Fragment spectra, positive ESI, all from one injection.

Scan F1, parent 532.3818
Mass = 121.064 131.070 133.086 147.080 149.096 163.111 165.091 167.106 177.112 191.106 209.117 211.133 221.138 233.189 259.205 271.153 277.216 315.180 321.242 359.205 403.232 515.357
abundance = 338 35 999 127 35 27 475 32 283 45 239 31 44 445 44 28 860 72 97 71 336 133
ion = [C8H9O+] - - [C10H11O+] - - [C10H13O2+] - - [C12H15O2+] [C12H17O3+] - - [C16H25O+] [C18H27O+] - [C18H29O2+] [C16H27O6+] - [C18H31O7+] [C20H35O8+] [C28H51O8+ (NH3 lost)]
Annotation: [M+NH4]+ of C28H50O8, probably CC(C)(C)CC(C)(C)c1ccc(OCCOCCOCCOCCOCCOCCOCCO)cc1. Retention time: 13.8 min.
Chance of each structure for C28H50O8 [M+NH4]+: CC(C)(C)CC(C)(C)c1ccc(OCCOCCOCCOCCOCCOCCOCCO)cc1 (74%); something else (26%)

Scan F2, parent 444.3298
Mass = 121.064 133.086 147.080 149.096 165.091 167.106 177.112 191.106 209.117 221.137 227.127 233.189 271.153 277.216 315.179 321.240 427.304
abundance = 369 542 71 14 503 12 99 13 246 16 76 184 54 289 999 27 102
ion = [C8H9O+] - [C10H11O+] - [C10H13O2+] - - - [C12H17O3+] - [C12H19O4+] [C16H25O+] [C14H23O5+] - [C16H27O6+] - [C24H43O6+ (NH3 lost)]
Annotation: [M+NH4]+ of C24H42O6, probably CC(C)(C)CC(C)(C)c1ccc(OCCOCCOCCOCCOCCO)cc1. Class: Benzene and substituted derivatives. Retention time: 13.3 min.
Chance of each structure for C24H42O6 [M+NH4]+: CC(C)(C)CC(C)(C)c1ccc(OCCOCCOCCOCCOCCO)cc1 (71%); CCCCCC(C)(C)c1ccc(OCCOCCOCCOCCOCCO)cc1 (4%); something else (25%)

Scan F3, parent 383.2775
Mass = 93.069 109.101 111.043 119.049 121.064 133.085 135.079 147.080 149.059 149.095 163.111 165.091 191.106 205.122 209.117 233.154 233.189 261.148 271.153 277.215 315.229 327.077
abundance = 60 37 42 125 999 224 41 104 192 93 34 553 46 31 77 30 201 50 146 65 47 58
ion = [C7H9+] - [C6H7O2+] [C8H7O+] [C8H9O+] - [C9H11O+] [C10H11O+] [C9H9O2+] [C10H13O+] - [C10H13O2+] [C12H15O2+] - [C12H17O3+] - [C16H25O+] - [C14H23O5+] [C18H29O2+] - -
Annotation: [M+H]+ of C22H38O5, probably Triton X-45(n=4), CC(C)(C)CC(C)(C)c1ccc(OCCOCCOCCOCCO)cc1. Class: Benzene and substituted derivatives. Retention time: 13.7 min.
Chance of each structure for C22H38O5 [M+H]+: Triton X-45(n=4), CC(C)(C)CC(C)(C)c1ccc(OCCOCCOCCOCCO)cc1 (74%); something else (26%)

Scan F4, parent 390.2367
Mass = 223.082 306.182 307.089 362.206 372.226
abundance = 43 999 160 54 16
ion = - [C18H26O4+•] - [C19H28N3O4+ (C2H4 lost)] -
Annotation: Tentative composition C21H32N3O4+. Retention time: 13.7 min.

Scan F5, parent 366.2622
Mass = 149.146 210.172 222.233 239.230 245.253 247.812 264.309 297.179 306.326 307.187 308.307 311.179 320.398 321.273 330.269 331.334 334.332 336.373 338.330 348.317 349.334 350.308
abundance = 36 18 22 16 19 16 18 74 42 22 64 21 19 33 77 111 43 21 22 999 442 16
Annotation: Tentative composition C21H36NO4+. Much of the strong signal is not assigned to this ion. Retention time: 14.0 min.

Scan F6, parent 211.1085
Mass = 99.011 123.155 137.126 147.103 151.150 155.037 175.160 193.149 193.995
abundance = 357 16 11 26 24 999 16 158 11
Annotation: Tentative composition C8H20O4P+. Much of the strong signal is not assigned to this ion. Retention time: 13.7 min.

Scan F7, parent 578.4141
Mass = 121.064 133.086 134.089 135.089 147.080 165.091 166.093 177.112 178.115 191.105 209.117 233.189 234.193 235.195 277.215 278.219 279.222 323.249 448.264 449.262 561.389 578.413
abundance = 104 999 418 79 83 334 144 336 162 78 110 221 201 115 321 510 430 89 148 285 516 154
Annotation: Losses from the precursor: NH3 to 561.389. Low-mass fragments fit 133.086 C6H13O3+, 121.064 C8H9O+. Retention time: 13.5 min.

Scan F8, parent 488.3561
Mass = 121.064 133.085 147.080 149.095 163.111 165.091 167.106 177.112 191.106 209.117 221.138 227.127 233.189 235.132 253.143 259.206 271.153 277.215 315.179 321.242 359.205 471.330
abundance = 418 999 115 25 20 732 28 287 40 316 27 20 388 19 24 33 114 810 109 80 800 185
ion = [C8H9O+] - [C10H11O+] - - [C10H13O2+] - - [C12H15O2+] [C12H17O3+] - - [C16H25O+] - - - [C14H23O5+] - [C16H27O6+] - [C18H31O7+] [C26H47O7+ (NH3 lost)]
Annotation: [M+NH4]+ of C26H46O7, probably CC(C)(C)CC(C)(C)c1ccc(OCCOCCOCCOCCOCCOCCO)cc1. Class: Benzene and substituted derivatives. Retention time: 13.9 min.
Chance of each structure for C26H46O7 [M+NH4]+: CC(C)(C)CC(C)(C)c1ccc(OCCOCCOCCOCCOCCOCCO)cc1 (73%); something else (27%)

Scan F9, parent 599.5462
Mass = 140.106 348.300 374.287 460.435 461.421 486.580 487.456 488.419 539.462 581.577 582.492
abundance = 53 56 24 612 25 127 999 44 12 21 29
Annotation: Ion formula C35H67N8+; adduct and structure open. A better scan would help confirm this. Retention time: 13.2 min.

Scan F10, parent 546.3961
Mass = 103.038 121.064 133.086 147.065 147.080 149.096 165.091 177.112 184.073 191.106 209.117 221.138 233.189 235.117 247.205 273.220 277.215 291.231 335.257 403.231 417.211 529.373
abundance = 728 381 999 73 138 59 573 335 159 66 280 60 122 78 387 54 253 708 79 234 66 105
ion = [C4H7O3+] [C8H9O+] - [C6H11O4+] [C10H11O+] [C10H13O+] [C10H13O2+] - [C9H12O4+•] [C12H15O2+] [C12H17O3+] - [C16H25O+] [C10H19O6+] [C17H27O+] [C19H29O+] [C18H29O2+] [C19H31O2+] - [C20H35O8+] - [C29H53O8+ (NH3 lost)]
Annotation: [M+NH4]+ of C29H52O8; a weak lead is CCCCCCCCCc1ccc(OCCOCCOCCOCCOCCOCCOCCO)cc1 or something close to it. Retention time: 13.8 min.
Chance of each structure for C29H52O8 [M+NH4]+: CCCCCCCCCc1ccc(OCCOCCOCCOCCOCCOCCOCCO)cc1 (21%); CCCCCCC(C)(C)c1ccc(OCCOCCOCCOCCOCCOCCOCCO)cc1 (17%); something else (62%)

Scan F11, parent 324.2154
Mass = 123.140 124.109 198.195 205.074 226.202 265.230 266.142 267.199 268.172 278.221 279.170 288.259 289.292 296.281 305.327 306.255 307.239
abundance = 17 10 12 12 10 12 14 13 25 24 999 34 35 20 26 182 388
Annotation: Tentative composition C18H30NO4+. A better scan would help confirm this. Much of the strong signal is not assigned to this ion. Retention time: 13.9 min.

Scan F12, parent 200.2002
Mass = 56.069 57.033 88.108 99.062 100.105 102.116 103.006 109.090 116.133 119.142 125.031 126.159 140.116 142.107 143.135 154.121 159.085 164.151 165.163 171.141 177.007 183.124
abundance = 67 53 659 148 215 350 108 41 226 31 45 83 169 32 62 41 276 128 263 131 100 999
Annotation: Tentative composition C12H26NO+. Much of the strong signal is not assigned to this ion. Retention time: 13.3 min.

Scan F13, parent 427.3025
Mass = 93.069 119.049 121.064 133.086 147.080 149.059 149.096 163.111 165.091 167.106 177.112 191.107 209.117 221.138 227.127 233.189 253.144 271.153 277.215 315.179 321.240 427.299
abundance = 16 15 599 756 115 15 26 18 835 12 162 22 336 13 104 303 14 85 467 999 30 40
ion = - - [C8H9O+] - [C10H11O+] - - - [C10H13O2+] - - - [C12H17O3+] - [C12H19O4+] [C16H25O+] - [C14H23O5+] [C18H29O2+] [C16H27O6+] - [C24H43O6+ precursor]
Annotation: [M+H]+ of C24H42O6; best candidate, uncertain: CC(C)(C)CC(C)(C)c1ccc(OCCOCCOCCOCCOCCO)cc1. Class: Benzene and substituted derivatives. Retention time: 13.5 min.
Chance of each structure for C24H42O6 [M+H]+: CC(C)(C)CC(C)(C)c1ccc(OCCOCCOCCOCCOCCO)cc1 (69%); CCCCCC(C)(C)c1ccc(OCCOCCOCCOCCOCCO)cc1 (4%); something else (27%)

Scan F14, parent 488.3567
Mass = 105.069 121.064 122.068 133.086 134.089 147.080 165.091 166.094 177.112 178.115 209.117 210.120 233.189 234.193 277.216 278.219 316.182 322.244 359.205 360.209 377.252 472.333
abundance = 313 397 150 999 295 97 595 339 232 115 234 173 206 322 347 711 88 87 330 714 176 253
ion = [C8H9+] [C8H9O+] - - - [C10H11O+] [C10H13O2+] - - - [C12H17O3+] - [C16H25O+] - - - - - [C18H31O7+] - [C19H37O7+] -
Annotation: [M+NH4]+ of C26H46O7; a weak lead is CC(C)(C)CC(C)(C)c1ccc(OCCOCCOCCOCCOCCOCCO)cc1 or something close to it. Retention time: 13.4 min.
Chance of each structure for C26H46O7 [M+NH4]+: CC(C)(C)CC(C)(C)c1ccc(OCCOCCOCCOCCOCCOCCO)cc1 (40%); something else (60%)

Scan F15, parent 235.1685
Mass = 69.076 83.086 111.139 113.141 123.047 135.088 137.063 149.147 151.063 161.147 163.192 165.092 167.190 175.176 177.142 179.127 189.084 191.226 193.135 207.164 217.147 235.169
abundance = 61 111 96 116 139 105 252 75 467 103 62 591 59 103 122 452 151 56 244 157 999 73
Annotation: Ion formula C15H23O2+; adduct and structure open. A better scan would help confirm this. Much of the strong signal is not assigned to this ion. Retention time: 14.0 min.

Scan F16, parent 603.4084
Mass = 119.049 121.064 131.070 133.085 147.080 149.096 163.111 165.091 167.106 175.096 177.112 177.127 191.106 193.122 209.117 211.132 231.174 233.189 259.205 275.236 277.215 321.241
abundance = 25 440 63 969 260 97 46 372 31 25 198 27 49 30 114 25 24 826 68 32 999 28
ion = - [C8H9O+] [C6H11O3+] [C6H13O3+] [C10H11O+] [C10H13O+] [C11H15O+] [C10H13O2+] - - [C8H17O4+] - [C12H15O2+] - [C12H17O3+] - - [C16H25O+] [C18H27O+] - [C18H29O2+] -
Annotation: [M+H]+ of C32H58O10; best candidate, uncertain: Igepal CA, CC(C)(C)CC(C)(C)c1ccc(OCCOCCOCCOCCOCCOCCOCCOCCOCCO)cc1. Class: Benzene and substituted derivatives. Retention time: 13.2 min.
Chance of each structure for C32H58O10 [M+H]+: Igepal CA, CC(C)(C)CC(C)(C)c1ccc(OCCOCCOCCOCCOCCOCCOCCOCCOCCO)cc1 (51%); something else (49%)

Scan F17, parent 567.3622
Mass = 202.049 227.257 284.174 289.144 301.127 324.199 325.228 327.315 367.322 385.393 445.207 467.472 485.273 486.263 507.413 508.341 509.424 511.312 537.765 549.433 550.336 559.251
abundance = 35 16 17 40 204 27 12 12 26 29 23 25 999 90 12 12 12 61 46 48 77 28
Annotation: Tentative composition C30H51N2O8+. A better scan would help confirm this. Retention time: 13.6 min.

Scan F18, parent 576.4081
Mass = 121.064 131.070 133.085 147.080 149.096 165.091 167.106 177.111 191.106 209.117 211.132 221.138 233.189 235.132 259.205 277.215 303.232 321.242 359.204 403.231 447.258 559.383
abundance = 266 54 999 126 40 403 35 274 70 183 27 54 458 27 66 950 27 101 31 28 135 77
ion = [C8H9O+] [C6H11O3+] [C6H13O3+] [C10H11O+] [C10H13O+] [C10H13O2+] - [C8H17O4+] [C12H15O2+] [C12H17O3+] - [C10H21O5+] [C16H25O+] - [C18H27O+] [C18H29O2+] - - - - [C22H39O9+] [C30H55O9+ (NH3 lost)]
Annotation: [M+NH4]+ of C30H54O9; best candidate, uncertain: Anapoe-X-114, CC(C)(C)CC(C)(C)c1ccc(OCCOCCOCCOCCOCCOCCOCCOCCO)cc1. Class: Benzene and substituted derivatives. Retention time: 13.6 min.
Chance of each structure for C30H54O9 [M+NH4]+: Anapoe-X-114, CC(C)(C)CC(C)(C)c1ccc(OCCOCCOCCOCCOCCOCCOCCOCCO)cc1 (61%); something else (39%)

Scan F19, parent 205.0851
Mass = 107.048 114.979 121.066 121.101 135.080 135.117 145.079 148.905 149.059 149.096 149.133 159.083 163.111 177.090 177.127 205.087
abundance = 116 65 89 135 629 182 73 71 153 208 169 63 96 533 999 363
ion = [C7H7O+ (C5H6O2 lost)] - - [C9H13+ (C3O3 lost)] [C9H11O+ (C3H2O2 lost)] - - - [C9H9O2+ (C3H4O lost)] [C10H13O+ (C2O2 lost)] - - - [C11H13O2+ (CO lost)] - [C12H13O3+ precursor]
Annotation: Tentative composition C12H13O3+. Retention time: 13.3 min.

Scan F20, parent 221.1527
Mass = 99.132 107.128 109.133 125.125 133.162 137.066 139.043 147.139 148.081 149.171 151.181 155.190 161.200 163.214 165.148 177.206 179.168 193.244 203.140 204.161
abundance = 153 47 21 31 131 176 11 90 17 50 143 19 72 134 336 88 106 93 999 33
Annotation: Tentative composition C14H21O2+. Retention time: 13.3 min.

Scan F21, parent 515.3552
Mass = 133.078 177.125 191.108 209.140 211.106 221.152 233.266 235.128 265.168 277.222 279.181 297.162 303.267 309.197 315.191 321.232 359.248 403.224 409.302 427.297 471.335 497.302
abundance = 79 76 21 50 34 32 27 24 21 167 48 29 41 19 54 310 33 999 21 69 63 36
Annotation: Ion formula C28H51O8+; adduct and structure open. A better scan would help confirm this. Much of the strong signal is not assigned to this ion. Retention time: 13.8 min.

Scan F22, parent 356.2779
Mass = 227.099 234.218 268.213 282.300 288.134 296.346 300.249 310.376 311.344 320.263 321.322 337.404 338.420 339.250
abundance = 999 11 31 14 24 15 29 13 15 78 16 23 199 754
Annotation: Ion formula C20H38NO4+; adduct and structure open. A better scan would help confirm this. Much of the strong signal is not assigned to this ion. Retention time: 13.7 min.

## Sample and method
Source: Homo sapiens
Mass spectrometer: LTQ Orbitrap Velos
Treatment: icMERS-CoV infection
Extract: MPLEx chloroform phase (lipids)
Material: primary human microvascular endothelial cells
Time: 24 h
Method: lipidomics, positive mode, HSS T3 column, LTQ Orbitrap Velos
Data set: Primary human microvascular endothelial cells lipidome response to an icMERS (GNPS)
